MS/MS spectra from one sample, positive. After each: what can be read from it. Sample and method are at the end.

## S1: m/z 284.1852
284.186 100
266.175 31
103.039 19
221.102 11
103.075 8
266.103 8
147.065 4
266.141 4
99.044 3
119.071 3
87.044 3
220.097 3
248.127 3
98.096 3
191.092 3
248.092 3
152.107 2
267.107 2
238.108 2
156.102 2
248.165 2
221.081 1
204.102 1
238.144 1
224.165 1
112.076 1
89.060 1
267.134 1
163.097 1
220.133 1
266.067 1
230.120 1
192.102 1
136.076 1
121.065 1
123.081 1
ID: Fragments with one fitting formula: 156.102 C8H14NO2+, 152.107 C9H14NO+, 147.065 C6H11O4+, 119.071 C5H11O3+, 103.075 C5H11O2+, 103.039 C4H7O3+, 99.044 C5H7O2+, 98.096 C6H12N+, 87.044 C4H7O2+. Elutes at 156 s.

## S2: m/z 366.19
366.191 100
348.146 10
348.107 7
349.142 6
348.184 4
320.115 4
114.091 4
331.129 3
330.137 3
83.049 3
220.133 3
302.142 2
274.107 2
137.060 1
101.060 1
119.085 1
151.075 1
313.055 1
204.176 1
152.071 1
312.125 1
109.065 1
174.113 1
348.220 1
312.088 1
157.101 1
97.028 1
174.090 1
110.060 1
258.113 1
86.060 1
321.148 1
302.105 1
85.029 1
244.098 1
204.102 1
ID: Fragments with one fitting formula: 174.113 C8H16NO3+, 157.101 C12H13+, 152.071 C8H10NO2+, 137.060 C8H9O2+, 119.085 C9H11+, 114.091 C6H12NO+, 110.060 C6H8NO+, 109.065 C7H9O+, 101.060 C5H9O2+, 97.028 C5H5O2+, 86.060 C4H8NO+, 85.029 C4H5O2+, 83.049 C5H7O+. Elutes at 162 s.

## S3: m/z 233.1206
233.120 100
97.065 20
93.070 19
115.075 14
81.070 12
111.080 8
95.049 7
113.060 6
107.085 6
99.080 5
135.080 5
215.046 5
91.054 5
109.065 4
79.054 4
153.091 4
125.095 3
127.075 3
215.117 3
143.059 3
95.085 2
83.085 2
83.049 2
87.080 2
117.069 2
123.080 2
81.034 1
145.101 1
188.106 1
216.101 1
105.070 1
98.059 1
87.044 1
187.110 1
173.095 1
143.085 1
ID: Fragments with one fitting formula: 115.075 C6H11O2+, 113.060 C6H9O2+, 111.080 C7H11O+, 99.080 C6H11O+, 97.065 C6H9O+, 95.085 C7H11+, 83.085 C6H11+, 83.049 C5H7O+, 81.070 C6H9+. Elutes at 158 s.

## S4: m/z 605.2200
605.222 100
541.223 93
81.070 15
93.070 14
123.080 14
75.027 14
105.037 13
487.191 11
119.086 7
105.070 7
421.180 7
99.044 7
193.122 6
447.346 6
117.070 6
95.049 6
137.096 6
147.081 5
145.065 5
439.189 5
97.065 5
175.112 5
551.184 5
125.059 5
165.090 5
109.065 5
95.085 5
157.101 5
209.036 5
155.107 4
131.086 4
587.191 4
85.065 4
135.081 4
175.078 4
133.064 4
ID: Fragments with one fitting formula: 137.096 C9H13O+, 123.080 C8H11O+, 119.086 C9H11+, 117.070 C9H9+, 109.065 C7H9O+, 105.070 C8H9+, 99.044 C5H7O2+, 97.065 C6H9O+, 95.085 C7H11+, 95.049 C6H7O+, 93.070 C7H9+, 81.070 C6H9+. Elutes at 155 s.

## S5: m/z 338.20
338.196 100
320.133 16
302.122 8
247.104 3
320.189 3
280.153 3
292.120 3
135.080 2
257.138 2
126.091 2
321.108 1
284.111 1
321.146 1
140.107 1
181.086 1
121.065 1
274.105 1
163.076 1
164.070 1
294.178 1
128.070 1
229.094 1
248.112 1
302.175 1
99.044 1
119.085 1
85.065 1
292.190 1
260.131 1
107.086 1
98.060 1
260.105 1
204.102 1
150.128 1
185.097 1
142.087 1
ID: Fragments with one fitting formula: 140.107 C8H14NO+, 135.080 C9H11O+, 128.070 C6H10NO2+, 126.091 C7H12NO+, 121.065 C8H9O+. Elutes at 146 s.

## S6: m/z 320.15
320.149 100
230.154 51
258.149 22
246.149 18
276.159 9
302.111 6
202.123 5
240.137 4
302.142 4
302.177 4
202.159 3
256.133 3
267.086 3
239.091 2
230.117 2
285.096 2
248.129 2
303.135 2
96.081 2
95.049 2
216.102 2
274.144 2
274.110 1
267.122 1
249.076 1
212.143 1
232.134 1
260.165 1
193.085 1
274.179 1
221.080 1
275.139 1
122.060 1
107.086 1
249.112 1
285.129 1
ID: Not annotated. Elutes at 171 s.

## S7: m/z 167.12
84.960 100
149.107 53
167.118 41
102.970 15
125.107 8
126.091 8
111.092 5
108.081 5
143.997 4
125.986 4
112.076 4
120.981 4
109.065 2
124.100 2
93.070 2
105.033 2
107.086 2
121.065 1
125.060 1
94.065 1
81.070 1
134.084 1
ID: No confident match or formula. Elutes at 159 s.

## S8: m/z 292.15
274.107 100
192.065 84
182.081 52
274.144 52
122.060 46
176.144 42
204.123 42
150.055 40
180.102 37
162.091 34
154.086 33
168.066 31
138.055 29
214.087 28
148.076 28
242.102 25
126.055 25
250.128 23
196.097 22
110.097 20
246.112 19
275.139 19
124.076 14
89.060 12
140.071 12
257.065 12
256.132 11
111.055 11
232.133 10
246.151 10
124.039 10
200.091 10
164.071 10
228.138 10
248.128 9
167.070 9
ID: Probably not a sample metabolite as such: calcium adduct ion, CaC11H28N2O2S+. Elutes at 139 s.

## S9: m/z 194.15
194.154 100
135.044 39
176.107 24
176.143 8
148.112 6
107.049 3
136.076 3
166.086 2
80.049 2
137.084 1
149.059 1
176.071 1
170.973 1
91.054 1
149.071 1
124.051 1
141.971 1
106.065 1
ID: Unassigned. Elutes at 144 s.

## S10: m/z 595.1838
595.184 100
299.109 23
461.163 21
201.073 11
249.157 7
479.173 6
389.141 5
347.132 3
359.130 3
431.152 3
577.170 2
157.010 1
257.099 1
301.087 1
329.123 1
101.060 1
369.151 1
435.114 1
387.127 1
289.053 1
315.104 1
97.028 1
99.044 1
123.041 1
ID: No annotation. Elutes at 149 s.

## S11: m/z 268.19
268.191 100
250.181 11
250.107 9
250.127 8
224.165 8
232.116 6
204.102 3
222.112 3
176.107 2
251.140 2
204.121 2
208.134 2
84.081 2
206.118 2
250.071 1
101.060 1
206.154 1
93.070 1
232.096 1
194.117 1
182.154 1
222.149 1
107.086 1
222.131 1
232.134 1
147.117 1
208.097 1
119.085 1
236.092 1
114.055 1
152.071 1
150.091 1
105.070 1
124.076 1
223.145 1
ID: Fragments with one fitting formula: 147.117 C11H15+, 119.085 C9H11+, 114.055 C5H8NO2+, 107.086 C8H11+, 101.060 C5H9O2+, 93.070 C7H9+, 84.081 C5H10N+. Elutes at 173 s.

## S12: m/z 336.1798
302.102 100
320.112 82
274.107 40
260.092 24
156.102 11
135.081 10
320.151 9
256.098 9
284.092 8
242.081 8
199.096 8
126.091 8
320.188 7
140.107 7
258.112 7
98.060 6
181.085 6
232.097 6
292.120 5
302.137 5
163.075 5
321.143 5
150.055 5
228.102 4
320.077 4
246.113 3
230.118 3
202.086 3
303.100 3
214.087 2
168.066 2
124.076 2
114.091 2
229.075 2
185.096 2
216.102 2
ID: Fragments with one fitting formula: 156.102 C8H14NO2+, 140.107 C8H14NO+, 135.081 C9H11O+, 126.091 C7H12NO+, 98.060 C5H8NO+. Elutes at 157 s.

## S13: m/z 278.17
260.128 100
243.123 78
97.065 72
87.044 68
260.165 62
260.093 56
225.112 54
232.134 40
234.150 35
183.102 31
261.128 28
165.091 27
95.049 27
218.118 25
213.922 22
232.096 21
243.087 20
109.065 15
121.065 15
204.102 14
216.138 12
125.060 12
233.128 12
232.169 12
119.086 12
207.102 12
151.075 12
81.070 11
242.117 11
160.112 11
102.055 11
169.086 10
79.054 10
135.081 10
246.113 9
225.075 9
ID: Fragments with one fitting formula: 160.112 C11H14N+, 119.086 C9H11+, 102.055 C4H8NO2+, 97.065 C6H9O+, 87.044 C4H7O2+, 81.070 C6H9+, 79.054 C6H7+. Elutes at 165 s.

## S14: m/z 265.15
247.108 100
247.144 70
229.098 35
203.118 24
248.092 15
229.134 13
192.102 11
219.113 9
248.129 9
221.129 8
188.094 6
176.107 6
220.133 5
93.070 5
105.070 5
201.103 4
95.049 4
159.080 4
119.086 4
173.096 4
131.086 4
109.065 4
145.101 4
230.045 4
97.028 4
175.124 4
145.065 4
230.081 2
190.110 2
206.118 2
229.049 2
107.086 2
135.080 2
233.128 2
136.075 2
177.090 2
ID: Not annotated. Elutes at 172 s.

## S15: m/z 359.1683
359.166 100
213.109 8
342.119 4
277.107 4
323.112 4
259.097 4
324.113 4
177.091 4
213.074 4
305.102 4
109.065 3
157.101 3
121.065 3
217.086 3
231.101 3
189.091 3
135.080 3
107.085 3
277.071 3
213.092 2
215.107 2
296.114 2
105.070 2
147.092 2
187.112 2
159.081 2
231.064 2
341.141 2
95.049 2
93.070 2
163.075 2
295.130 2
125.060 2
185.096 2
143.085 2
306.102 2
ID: Fragments with one fitting formula: 157.101 C12H13+, 147.092 C9H11N2+, 143.085 C11H11+, 135.080 C9H11O+, 125.060 C7H9O2+, 121.065 C8H9O+, 109.065 C7H9O+, 107.085 C8H11+, 105.070 C8H9+, 95.049 C6H7O+, 93.070 C7H9+. Elutes at 170 s.

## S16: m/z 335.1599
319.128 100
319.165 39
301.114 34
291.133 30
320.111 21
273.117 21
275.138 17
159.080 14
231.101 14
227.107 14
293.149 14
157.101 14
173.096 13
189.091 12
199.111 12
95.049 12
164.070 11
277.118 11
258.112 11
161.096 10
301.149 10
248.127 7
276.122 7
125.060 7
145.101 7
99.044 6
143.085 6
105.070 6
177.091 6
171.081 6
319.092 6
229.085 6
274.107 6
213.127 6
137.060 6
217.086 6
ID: Fragments with one fitting formula: 157.101 C12H13+, 145.101 C11H13+, 143.085 C11H11+, 137.060 C8H9O2+, 125.060 C7H9O2+, 105.070 C8H9+, 99.044 C5H7O2+, 95.049 C6H7O+. Elutes at 164 s.

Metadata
Source given for the study: environmental samples
MS platform: Q Exactive
Extract: PPL solid phase extraction
Setting: coral reef
Material: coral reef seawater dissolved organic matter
Title: Coral Reef DOM - HRAMP
Tags: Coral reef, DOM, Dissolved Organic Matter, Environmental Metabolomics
